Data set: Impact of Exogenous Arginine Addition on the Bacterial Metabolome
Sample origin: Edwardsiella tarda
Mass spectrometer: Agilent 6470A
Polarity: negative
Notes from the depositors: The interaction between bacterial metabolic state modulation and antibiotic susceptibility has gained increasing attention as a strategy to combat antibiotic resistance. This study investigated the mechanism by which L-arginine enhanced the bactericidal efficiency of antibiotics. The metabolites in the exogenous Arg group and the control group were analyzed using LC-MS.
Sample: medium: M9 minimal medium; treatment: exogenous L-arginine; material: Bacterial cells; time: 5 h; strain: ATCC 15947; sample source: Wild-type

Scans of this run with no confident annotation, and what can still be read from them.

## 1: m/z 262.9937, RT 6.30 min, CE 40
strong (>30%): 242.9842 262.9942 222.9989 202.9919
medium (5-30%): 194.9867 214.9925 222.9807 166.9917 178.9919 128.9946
Best ion formula, uncertain: C11HF6O-. This ion alone may not settle the call.

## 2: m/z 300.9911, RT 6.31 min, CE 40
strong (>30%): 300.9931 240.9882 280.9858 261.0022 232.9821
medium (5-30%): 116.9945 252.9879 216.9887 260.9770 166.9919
Neutral losses: HF to 280.9858, CH4S to 252.9879. Formula: undetermined. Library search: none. The spectrum may be mixed.

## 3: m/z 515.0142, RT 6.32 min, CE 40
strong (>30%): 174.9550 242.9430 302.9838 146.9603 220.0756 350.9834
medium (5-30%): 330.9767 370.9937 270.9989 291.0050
Likely inorganic or metal-containing ion. A better scan would help confirm this. (p = 0.78) The spectrum may be mixed.

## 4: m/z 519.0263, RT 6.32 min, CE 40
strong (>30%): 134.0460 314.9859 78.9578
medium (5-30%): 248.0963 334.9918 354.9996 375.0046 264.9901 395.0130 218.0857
Candidate ion formulas, none certain: C22H16ClN2O9S- (score 0.15, explains 86%). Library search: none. The spectrum may be mixed.

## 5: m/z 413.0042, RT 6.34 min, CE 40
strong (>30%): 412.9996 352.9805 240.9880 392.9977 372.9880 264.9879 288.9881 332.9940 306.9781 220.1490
Neutral losses: HF to 392.9977, C2H4O2 to 352.9805. Formula: undetermined. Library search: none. The spectrum may be mixed.

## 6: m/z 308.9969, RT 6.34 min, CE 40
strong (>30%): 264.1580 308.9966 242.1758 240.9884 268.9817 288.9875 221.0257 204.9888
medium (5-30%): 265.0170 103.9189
Likely metal adduct ion. (p = 0.51) The spectrum may be mixed.

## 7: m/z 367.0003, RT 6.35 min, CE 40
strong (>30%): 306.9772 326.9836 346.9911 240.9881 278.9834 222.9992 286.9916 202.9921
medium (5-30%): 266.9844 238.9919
Neutral losses: HF to 346.9911, C2H4O2 to 306.9772. Formula: undetermined. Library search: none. The spectrum may be mixed.

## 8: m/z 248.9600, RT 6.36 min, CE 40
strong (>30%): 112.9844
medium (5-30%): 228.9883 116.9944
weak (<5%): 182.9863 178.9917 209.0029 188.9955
Probably not a sample metabolite as such: salt cluster ion, C4O4F6Na-. (p = 0.97)

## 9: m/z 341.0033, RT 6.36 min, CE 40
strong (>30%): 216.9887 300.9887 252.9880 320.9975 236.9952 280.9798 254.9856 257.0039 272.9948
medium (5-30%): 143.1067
Neutral losses: HF to 320.9975, C2H4O2 to 280.9798. Formula: undetermined. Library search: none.

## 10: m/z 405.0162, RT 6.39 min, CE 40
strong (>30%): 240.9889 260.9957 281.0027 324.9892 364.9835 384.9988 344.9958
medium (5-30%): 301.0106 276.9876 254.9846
Neutral losses: C2H4O2 to 344.9958. Formula: undetermined. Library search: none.

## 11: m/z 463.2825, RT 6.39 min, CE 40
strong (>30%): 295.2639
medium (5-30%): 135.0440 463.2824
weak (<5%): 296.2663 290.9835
C23H44O7P-; most likely C23H45O7P as [M-H]-. No structure assigned. Likely class: Glycerophospholipids. A better scan would help confirm this. (p = 0.88) The spectrum may be mixed.
Peak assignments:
- 135.0440 C8H7O2-
- 295.2639 C19H35O2-
- 463.2824 C23H44O7P- precursor

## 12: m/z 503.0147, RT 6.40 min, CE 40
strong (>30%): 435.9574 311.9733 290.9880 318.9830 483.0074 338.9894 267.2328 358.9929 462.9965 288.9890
Neutral losses: HF to 483.0074. Formula: undetermined. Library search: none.

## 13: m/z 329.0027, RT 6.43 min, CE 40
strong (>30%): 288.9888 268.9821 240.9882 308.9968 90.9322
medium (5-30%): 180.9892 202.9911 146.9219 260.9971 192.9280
Neutral losses: HF to 308.9968, C2H4O2 to 268.9821. Formula: undetermined. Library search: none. The spectrum may be mixed.

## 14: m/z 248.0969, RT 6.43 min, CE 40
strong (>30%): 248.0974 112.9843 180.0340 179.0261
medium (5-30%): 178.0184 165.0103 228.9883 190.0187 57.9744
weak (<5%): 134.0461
C11H14N5S-; most likely C11H15N5S as [M-H]-. No structure assigned. Likely class: Imidazopyrimidines. (p = 0.96).
Peak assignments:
- 57.9744 CNS-
- 134.0461 C5H4N5-
- 178.0184 C6H4N5S-
- 180.0340 C6H6N5S-
- 190.0187 C7H4N5S-
- 248.0974 C11H14N5S- precursor
Ranked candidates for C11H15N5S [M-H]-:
- 0.43 N-(3-methylbut-2-enyl)-2-methylsulfanyl-7H-purin-6-amine, CSc1nc(NCC=C(C)C)c2[nH]cnc2n1
- 0.09 N-(3-methylbut-2-enyl)-8-methylsulfanyl-7H-purin-6-amine, CSc1nc2ncnc(NCC=C(C)C)c2[nH]1
- 0.48 other

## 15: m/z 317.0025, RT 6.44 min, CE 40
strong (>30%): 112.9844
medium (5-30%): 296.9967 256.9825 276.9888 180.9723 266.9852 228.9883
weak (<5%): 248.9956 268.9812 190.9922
Formula: undetermined. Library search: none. The spectrum may be mixed.

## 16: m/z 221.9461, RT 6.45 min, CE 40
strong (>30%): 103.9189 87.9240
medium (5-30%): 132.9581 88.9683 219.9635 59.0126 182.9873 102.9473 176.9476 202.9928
Likely inorganic or metal-containing ion. (p = 0.80)

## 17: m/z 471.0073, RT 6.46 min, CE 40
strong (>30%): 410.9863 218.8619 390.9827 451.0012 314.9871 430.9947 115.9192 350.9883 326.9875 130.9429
Neutral losses: HF to 451.0012, C2H4O2 to 410.9863. Formula: undetermined. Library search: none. The spectrum may be mixed.

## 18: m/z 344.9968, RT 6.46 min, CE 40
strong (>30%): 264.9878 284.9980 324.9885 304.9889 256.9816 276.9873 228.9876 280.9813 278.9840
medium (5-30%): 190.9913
Neutral losses: HF to 324.9885, CH2O2 + H2O to 280.9813. Formula: undetermined. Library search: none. The spectrum may be mixed.

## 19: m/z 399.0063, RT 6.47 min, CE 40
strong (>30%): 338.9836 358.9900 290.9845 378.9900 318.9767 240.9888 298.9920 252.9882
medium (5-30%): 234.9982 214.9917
Neutral losses: C2H4O2 to 338.9836. Candidate ion formulas, none certain: C13H11N4O7S2- (score 0.09, explains 89%). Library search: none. The spectrum may be mixed.

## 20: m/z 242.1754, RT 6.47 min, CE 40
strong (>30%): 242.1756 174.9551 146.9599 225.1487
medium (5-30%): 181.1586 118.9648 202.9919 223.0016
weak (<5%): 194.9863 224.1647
C13H24NO3-; most likely C13H25NO3 as [M-H]-. No structure assigned.

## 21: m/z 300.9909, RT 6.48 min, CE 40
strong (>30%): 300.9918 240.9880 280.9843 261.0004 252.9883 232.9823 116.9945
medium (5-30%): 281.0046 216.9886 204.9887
Neutral losses: HF to 280.9843, CH4S to 252.9883. Formula: undetermined. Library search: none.

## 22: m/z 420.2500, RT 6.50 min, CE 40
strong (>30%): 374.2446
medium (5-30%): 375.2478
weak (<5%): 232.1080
Best ion formula, uncertain: C22H34N3O5-. Likely class: Benzene and substituted derivatives. This ion alone may not settle the call. (p = 0.88).
Peak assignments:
- 374.2446 C21H32N3O3-

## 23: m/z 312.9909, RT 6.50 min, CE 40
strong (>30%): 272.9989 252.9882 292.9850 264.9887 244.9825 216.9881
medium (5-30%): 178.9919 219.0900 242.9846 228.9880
Neutral losses: HF to 292.9850, CH4S to 264.9887. Formula: undetermined. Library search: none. The spectrum may be mixed.

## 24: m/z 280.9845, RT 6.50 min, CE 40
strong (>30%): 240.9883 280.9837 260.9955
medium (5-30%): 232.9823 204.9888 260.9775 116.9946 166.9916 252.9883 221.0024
Formula: undetermined. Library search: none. The spectrum may be mixed.

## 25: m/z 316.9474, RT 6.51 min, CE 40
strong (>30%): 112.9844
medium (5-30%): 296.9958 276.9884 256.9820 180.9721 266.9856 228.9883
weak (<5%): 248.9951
Probably not a sample metabolite as such: salt cluster ion, C5HO6F6Na2-. (p = 0.86)

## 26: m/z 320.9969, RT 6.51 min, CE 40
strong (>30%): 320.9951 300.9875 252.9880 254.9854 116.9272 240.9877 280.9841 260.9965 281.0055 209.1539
Likely metal adduct ion. (p = 0.61) The spectrum may be mixed.

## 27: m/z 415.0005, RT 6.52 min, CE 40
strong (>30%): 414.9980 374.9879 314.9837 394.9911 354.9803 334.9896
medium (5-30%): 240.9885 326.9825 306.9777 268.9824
Neutral losses: HF to 394.9911, C2H4O2 to 354.9803. Formula: undetermined. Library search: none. The spectrum may be mixed.

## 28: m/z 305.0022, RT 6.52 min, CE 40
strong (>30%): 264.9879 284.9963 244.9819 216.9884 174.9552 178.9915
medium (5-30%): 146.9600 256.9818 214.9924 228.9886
Neutral losses: HF to 284.9963, C2H4O2 to 244.9819. Formula: undetermined. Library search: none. The spectrum may be mixed.

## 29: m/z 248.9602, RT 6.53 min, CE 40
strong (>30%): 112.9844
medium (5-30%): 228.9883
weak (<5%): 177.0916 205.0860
Probably not a sample metabolite as such: salt cluster ion, C4O4F6Na-. (p = 0.97)

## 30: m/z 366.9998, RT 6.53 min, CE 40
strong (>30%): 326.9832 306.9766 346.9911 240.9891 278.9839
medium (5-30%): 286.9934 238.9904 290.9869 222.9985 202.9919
Neutral losses: HF to 346.9911, C2H4O2 to 306.9766. Formula: undetermined. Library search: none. The spectrum may be mixed.

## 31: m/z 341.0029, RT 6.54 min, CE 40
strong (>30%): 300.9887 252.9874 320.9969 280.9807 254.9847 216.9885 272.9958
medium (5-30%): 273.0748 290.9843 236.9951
Neutral losses: HF to 320.9969, C2H4O2 to 280.9807. Formula: undetermined. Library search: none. The spectrum may be mixed.

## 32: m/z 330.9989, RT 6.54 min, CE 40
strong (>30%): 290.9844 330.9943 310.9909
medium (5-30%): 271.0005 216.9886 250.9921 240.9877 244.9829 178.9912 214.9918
Likely metal adduct ion. (p = 0.56) The spectrum may be mixed.

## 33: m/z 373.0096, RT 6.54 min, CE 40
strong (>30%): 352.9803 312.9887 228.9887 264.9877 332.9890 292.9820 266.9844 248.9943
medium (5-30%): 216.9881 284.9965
Neutral losses: C2H4O2 to 312.9887. Candidate ion formulas, none certain: C11H9N4O9S- (score 0.09, explains 96%). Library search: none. The spectrum may be mixed.

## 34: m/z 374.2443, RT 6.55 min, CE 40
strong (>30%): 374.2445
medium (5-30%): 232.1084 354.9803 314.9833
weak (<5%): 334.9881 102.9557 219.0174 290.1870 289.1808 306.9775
Tentatively CC(C)(C)C(=O)Nc1cc(NC(=O)C(C)(C)C)cc(NC(=O)C(C)(C)C)c1 or a related isomer (C21H33N3O3, [M-H]-). The spectrum may be mixed.
